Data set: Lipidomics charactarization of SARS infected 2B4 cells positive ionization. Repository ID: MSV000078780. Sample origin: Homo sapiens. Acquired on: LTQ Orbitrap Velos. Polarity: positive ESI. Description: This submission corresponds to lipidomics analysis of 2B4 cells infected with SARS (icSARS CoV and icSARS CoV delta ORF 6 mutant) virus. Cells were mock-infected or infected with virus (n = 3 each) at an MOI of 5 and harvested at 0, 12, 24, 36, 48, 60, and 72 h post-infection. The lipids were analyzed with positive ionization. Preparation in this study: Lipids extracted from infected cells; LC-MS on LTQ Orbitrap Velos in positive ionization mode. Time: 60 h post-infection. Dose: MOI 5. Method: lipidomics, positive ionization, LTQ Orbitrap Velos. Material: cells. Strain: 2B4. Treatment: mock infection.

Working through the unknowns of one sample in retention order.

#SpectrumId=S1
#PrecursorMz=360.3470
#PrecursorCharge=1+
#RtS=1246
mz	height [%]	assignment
298.310	20	C19H40NO+ (loss of C2H6O2)
304.284	17	C17H38NO3+ (loss of C4H8)
342.285	4
351.091	3
360.347	100	C21H46NO3+ precursor
END
Tentative composition C21H46NO3+. (p = 0.81)

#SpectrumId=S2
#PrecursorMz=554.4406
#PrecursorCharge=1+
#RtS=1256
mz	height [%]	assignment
295.168	100	C20H23O2+
356.234	6
372.237	95	C19H34NO6+
413.296	9
506.448	5
510.450	4	C31H60NO4+ (loss of CO2)
536.372	35
537.326	20
END
Ion formula C32H60NO6+; adduct and structure open. A better scan would help confirm this. (p = 0.91)

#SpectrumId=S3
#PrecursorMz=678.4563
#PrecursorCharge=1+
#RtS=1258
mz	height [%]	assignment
133.064	26	C9H9O+
177.091	100	C11H13O2+
184.073	20	C9H12O4+•
END
Tentative composition C38H64NO9+. (p = 0.66)

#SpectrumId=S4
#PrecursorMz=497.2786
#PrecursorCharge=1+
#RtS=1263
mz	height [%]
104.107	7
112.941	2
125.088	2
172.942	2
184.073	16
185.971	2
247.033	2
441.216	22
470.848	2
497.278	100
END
Mass differences fit C4H8 to 441.216. Small ions: 104.107 C5H14NO+. Commonly read as 104.107 (choline), though other structures fit.

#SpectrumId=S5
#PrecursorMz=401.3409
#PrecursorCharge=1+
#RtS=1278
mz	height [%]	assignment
273.232	5
327.180	4
331.226	11
345.199	21
365.346	17
373.309	7	C25H41O2+ (loss of C2H4)
383.330	100	C27H43O+ (loss of H2O)
383.972	7
END
Ion C27H45O2+, likely [M+H]+ of C27H44O2; structure open. Likely class: Steroids and steroid derivatives. (p = 0.81).
Possible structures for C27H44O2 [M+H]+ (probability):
  CC(C)CCCC(C)C1CCC2C3=C(CCC21C)C1(C)CCC(O)CC1CC3=O (0.22)
  CC(C)CCCC(C)C1CCC2=C3C(=O)CC4CC(O)CCC4(C)C3CCC21C (0.11)
  CC(C)CCCC(C)C1CCC2C3=C(C(=O)CC21C)C1(C)CCC(O)CC1CC3 (0.09)
  Colestolone, CC(C)CCCC(C)C1CC(=O)C2=C3CCC4CC(O)CCC4(C)C3CCC21C (0.08)
  not listed (0.50)

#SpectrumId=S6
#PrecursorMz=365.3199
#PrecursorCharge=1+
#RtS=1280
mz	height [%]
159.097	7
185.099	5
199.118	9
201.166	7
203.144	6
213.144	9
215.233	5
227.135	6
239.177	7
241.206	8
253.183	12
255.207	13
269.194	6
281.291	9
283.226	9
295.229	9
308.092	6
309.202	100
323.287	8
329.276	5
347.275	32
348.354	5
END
Tentative composition C27H41+. May be an in-source fragment. Much of the strong signal is not assigned to this ion.

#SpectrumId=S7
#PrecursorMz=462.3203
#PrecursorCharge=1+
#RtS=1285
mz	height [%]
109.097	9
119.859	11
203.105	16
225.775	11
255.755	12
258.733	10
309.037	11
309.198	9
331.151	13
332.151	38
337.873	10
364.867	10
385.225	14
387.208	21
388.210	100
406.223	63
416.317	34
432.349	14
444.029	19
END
Tentative composition C27H44NO5+. A better scan would help confirm this.

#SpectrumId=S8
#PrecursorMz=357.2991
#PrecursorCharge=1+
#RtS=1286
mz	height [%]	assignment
95.086	7	C7H11+
97.101	2	C7H13+
101.060	11	C5H9O2+
109.101	5	C8H13+
123.117	3	C9H15+
137.132	1	C10H17+
164.119	2	C11H16O+•
165.123	2
177.127	2	C12H17O+
178.130	2
180.114	8	C11H16O2+•
181.118	7
192.114	7
193.118	7
239.237	5	C16H31O+
257.247	2	C16H33O2+
285.009	3
286.010	1
287.006	11
301.176	5
309.279	2	C20H37O2+ (loss of CH4O2)
357.299	100	C21H41O4+ precursor
END
Tentative composition C21H41O4+. (p = 0.70).
Possible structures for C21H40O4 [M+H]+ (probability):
  CCCCCCCCCCCCCCCC(=O)OCC1(CO)COC1 (in silico) (0.11)
  not listed (0.89)

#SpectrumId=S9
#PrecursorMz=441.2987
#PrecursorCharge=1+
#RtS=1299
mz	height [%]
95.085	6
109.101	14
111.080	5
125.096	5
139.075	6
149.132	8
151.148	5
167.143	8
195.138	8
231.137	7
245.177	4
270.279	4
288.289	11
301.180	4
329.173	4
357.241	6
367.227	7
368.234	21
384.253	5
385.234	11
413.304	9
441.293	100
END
Mass differences fit CO to 413.304. Small ions: 167.143 C11H19O+, 151.148 C11H19+, 149.132 C11H17+, 111.080 C7H11O+, 109.101 C8H13+, 95.085 C7H11+.

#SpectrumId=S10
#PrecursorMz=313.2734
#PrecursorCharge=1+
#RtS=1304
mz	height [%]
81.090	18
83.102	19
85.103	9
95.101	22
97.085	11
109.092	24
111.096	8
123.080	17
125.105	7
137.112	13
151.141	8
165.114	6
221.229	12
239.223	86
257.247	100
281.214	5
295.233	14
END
Tentative composition C19H37O3+. Much of the strong signal is not assigned to this ion.

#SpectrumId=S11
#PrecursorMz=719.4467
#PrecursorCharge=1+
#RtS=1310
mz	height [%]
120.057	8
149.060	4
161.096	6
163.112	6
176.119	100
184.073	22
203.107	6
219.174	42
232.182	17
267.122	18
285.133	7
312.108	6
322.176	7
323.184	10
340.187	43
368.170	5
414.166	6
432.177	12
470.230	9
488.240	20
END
Candidate ion formulas, none certain: C39H63N2O10+, score 0.10. Small ions: 163.112 C11H15O+.

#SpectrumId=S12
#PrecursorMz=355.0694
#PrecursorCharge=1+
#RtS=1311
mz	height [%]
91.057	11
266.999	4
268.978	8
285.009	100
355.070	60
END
Reads as siloxane background ion. (p = 0.95)

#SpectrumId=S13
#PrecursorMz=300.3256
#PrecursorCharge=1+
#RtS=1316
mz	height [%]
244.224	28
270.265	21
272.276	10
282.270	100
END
Ion formula C19H42NO+; adduct and structure open. A better scan would help confirm this. Much of the strong signal is not assigned to this ion.

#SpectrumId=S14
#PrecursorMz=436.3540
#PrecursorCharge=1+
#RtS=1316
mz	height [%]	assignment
125.000	74	C2H6O4P+
181.101	6
182.104	7
184.073	64	C5H15NO4P+
380.185	6
436.354	100	C23H51NO4P+ precursor
END
Ion C23H51NO4P+, likely [M+H]+ of C23H50NO4P; structure open. (p = 0.81).
Possible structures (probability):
  2-[hydroxy(octadecoxy)phosphoryl]oxyethyl-trimethylazanium, CCCCCCCCCCCCCCCCCCOP(=O)([O-])OCC[N+](C)(C)C as [M+H]+ (0.48)
  CCCCCCCCCCCCCCCCC(C)OP(=O)(O)OCC[N+](C)(C)C as [M+H]+ (0.05)
  not listed (0.47)

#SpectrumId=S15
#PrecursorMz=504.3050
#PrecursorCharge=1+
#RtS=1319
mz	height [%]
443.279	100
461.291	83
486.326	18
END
Ion formula C23H48NNaO7P+; adduct and structure open. A better scan would help confirm this.
